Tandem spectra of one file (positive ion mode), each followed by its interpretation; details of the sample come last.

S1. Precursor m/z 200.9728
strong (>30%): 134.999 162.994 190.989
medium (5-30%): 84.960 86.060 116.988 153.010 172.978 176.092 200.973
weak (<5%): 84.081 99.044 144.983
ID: Likely calcium adduct ion: CaC8H3NO3+. (p = 0.88). RT = 49 s

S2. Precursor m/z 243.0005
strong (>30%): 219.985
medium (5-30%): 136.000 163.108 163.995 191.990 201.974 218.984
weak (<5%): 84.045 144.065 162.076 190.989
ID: Reads as inorganic or metal-containing ion. (p = 0.80). RT = 50 s

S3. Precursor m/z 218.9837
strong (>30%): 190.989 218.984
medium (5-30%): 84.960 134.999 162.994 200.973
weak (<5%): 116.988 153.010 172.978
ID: Likely calcium adduct ion: CaC8H5NO4+. (p = 0.67). RT = 50 s

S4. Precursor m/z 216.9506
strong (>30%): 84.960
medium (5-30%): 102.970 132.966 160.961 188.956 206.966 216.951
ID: Reads as inorganic or metal-containing ion. (p = 0.80). RT = 50 s

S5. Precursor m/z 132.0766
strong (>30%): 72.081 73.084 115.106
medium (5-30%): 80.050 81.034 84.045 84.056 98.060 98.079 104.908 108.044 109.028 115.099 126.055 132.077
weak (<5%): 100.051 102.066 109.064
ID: Fragments with one fitting formula: 84.056 C3H6N3+, 84.045 C4H6NO+, 80.050 C5H6N+. No confident formula. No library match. RT = 50 s

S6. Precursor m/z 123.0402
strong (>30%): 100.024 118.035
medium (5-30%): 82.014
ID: Likely magnesium adduct ion: MgC4H7N2O+. (p = 0.89). RT = 51 s

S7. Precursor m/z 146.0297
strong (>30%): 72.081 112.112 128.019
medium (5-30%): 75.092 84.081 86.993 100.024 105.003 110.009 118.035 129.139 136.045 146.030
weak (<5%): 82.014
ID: Likely magnesium adduct ion: MgC3H8NO4+. (p = 0.55). RT = 51 s

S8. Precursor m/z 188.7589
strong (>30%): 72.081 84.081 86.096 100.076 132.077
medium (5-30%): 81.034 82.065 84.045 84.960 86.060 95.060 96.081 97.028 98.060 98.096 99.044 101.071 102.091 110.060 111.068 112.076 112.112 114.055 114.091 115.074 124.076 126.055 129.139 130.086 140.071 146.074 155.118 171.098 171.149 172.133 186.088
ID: No confident formula. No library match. RT = 51 s

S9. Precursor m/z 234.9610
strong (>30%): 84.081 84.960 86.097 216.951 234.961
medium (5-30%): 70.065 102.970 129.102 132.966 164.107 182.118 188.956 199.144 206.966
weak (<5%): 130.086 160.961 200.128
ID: Reads as inorganic or metal-containing ion. A better scan would help confirm this. (p = 0.78). RT = 51 s

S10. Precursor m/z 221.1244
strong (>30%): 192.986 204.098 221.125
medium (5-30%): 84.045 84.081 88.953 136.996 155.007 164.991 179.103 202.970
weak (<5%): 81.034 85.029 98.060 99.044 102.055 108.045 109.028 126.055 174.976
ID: [M+H]+ of C7H16N4O4; a weak lead is 1D-3-amino-1-guanidino-1,3-dideoxy-scyllo-inositol, N=C(N)NC1C(O)C(N)C(O)C(O)C1O or something close to it. RT = 51 s

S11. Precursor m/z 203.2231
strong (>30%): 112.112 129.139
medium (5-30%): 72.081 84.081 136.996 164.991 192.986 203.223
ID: The ion is C10H27N4+. A better scan would help confirm this. Some main peaks are unassigned, so the spectrum may be mixed. RT = 52 s

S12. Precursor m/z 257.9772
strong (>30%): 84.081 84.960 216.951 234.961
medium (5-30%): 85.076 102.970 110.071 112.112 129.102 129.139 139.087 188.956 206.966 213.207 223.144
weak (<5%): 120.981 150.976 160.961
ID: No confident formula. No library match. RT = 52 s

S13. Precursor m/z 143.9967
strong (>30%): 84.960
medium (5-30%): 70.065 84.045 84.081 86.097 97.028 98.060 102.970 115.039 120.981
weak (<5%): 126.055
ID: Reads as inorganic or metal-containing ion. A better scan would help confirm this. (p = 0.78). RT = 52 s

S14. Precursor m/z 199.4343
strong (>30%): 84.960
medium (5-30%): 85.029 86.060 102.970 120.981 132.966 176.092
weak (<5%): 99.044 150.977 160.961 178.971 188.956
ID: No confident formula. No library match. RT = 52 s

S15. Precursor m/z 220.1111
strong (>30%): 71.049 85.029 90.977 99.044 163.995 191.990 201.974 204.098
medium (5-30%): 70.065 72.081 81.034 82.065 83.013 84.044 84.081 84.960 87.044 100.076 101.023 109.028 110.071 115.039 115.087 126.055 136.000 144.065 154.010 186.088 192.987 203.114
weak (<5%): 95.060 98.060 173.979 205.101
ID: Fragments with one fitting formula: 115.087 C5H11N2O+, 100.076 C5H10NO+, 99.044 C5H7O2+, 87.044 C4H7O2+, 85.029 C4H5O2+, 84.081 C5H10N+, 84.044 C4H6NO+, 82.065 C5H8N+, 72.081 C4H10N+, 71.049 C4H7O+, 70.065 C4H8N+. No confident formula. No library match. RT = 52 s

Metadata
Source: Ampelomyces
Mass spectrometer: Q Exactive
Preparation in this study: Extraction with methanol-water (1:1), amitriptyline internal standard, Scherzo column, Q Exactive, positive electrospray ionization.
Extract: methanol-water (1:1)
Material: fungal Filtrate
Method: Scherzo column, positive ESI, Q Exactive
Project: Tomato Endophyte Positive Mode
